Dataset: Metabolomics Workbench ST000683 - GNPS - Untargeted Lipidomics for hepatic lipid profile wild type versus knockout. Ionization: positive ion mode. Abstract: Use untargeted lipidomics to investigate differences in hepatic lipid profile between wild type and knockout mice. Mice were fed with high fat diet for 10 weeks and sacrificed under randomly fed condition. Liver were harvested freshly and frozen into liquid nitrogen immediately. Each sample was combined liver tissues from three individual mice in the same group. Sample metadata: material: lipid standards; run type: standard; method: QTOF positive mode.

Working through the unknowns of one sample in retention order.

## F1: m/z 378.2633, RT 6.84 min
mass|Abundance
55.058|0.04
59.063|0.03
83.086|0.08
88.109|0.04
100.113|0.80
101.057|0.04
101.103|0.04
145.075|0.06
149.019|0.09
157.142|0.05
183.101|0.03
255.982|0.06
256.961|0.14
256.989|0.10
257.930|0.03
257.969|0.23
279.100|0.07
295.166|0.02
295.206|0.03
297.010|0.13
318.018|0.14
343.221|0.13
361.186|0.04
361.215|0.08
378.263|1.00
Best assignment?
Best ion formula, uncertain: C22H36NO4+.

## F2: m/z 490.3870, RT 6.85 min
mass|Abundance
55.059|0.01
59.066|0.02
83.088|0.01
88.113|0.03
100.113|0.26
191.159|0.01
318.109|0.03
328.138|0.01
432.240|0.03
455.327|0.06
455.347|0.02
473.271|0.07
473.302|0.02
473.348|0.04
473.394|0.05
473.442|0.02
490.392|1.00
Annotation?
Small ions: 100.113 C6H14N+, 88.113 C5H14N+. No confident formula. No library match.

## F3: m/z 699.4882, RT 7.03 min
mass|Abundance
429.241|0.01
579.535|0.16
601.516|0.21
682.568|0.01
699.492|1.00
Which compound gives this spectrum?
C37H73NaO8P+; most likely C37H73O8P as [M+Na]+. No structure assigned. Likely class: Glycerophospholipids.
Peaks: 579.535: C35H72NaO4+; 601.516: C37H70NaO4+; 699.492: C37H73NaO8P+ (precursor)
